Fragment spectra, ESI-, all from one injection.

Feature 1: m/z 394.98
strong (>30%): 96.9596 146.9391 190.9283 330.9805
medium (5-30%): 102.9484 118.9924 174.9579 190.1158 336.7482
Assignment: Likely inorganic or metal-containing ion. Estimated probability 0.80. RT 11.8 min. Collision energy 30.

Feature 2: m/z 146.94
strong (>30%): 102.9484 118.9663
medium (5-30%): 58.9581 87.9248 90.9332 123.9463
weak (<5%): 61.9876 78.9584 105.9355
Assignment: Likely inorganic or metal-containing ion. Estimated probability 0.80. RT 11.8 min. Collision energy 30.

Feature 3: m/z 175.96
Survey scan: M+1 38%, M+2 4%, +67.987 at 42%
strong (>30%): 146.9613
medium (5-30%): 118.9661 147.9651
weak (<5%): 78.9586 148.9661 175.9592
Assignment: Likely inorganic or metal-containing ion. Estimated probability 0.80. RT 11.9 min. Collision energy 30.

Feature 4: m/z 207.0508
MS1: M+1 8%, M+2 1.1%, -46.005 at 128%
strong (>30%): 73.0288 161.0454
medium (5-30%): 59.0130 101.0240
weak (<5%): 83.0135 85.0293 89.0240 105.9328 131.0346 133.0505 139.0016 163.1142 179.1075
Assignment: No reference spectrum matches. No confident formula. Low-mass fragments fit 161.0454 C6H9O5-, 101.0240 C4H5O3-. Often a marker: 161.0454 (hexose fragment); isomers are possible. RT 11.9 min. Collision energy 30.

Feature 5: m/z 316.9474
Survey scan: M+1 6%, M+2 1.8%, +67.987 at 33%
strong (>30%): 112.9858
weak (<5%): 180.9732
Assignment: Likely salt cluster ion: C5HO6F6Na2-. Estimated probability 0.95. RT 11.9 min. Collision energy 30.

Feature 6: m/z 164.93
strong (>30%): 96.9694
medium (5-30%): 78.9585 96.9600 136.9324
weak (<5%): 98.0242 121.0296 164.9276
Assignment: Likely inorganic or metal-containing ion. Estimated probability 0.80. RT 11.9 min. Collision energy 30.

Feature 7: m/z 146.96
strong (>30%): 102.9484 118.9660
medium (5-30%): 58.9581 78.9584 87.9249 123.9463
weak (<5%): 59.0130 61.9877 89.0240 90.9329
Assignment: Likely inorganic or metal-containing ion. Estimated probability 0.80. The spectrum may be mixed. RT 11.9 min. Collision energy 30.

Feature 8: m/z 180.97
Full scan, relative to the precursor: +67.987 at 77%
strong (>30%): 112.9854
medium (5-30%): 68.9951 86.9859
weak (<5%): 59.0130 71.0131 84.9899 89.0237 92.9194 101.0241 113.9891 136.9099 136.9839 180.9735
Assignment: Likely inorganic or metal-containing ion. Estimated probability 0.80. RT 11.9 min. Collision energy 30.

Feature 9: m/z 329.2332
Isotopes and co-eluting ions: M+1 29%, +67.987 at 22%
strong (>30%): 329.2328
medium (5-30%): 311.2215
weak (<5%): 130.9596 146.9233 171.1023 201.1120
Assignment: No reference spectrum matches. No confident formula. Low-mass fragments fit 171.1023 C9H15O3-. RT 12.0 min. Collision energy 30.

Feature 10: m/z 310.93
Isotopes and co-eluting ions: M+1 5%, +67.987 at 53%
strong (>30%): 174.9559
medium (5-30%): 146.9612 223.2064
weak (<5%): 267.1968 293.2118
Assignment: Likely inorganic or metal-containing ion. Estimated probability 0.80. RT 12.0 min. Collision energy 30.

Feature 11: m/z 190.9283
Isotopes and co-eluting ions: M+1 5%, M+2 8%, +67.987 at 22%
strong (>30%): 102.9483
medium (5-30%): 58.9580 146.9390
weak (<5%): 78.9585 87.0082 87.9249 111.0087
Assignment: Likely inorganic or metal-containing ion. Estimated probability 0.80. RT 12.0 min. Collision energy 30.

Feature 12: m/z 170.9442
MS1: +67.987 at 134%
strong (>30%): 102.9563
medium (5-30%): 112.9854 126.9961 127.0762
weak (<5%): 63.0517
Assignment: Likely inorganic or metal-containing ion. Estimated probability 0.80. RT 12.0 min. Collision energy 30.

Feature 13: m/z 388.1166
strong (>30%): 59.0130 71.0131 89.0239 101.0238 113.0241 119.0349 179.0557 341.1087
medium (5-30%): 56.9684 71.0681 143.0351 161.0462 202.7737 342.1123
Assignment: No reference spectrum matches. No confident formula. Low-mass fragments fit 161.0462 C7H5N4O-, 143.0351 C6H7O4-, 119.0349 C4H7O4-, 113.0241 C5H5O3-, 101.0238 C4H5O3-, 89.0239 C3H5O3-. Often a marker: 113.0241 (hexuronic acid or hexose fragment), 89.0239 (lactate); isomers are possible. RT 12.0 min. Collision energy 30.

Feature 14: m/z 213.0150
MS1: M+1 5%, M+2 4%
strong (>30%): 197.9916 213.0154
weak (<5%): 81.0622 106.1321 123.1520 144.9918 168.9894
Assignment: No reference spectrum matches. No confident formula. RT 12.0 min. Collision energy 30.

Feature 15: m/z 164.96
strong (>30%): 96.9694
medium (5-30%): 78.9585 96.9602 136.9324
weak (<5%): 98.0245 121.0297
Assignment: Likely inorganic or metal-containing ion. Estimated probability 0.80. RT 12.0 min. Collision energy 30.

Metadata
Sample origin: Zea mays
Mass spectrometer: Thermo Q Exactive Orbitrap
Preparation in this study: Reversed phase LC on ACE Excel 2 C18-PFP column (100 x 2.1 mm, 2 um), Thermo Q Exactive Orbitrap, positive and negative mode.
Treatment: control temperature (normal day / normal night)
Time: 16 days after pollination
Material: Maize kernel
Method: negative mode
This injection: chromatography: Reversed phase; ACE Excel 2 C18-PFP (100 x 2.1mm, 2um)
Data set: 2014 Biotron Experiment Metabolites
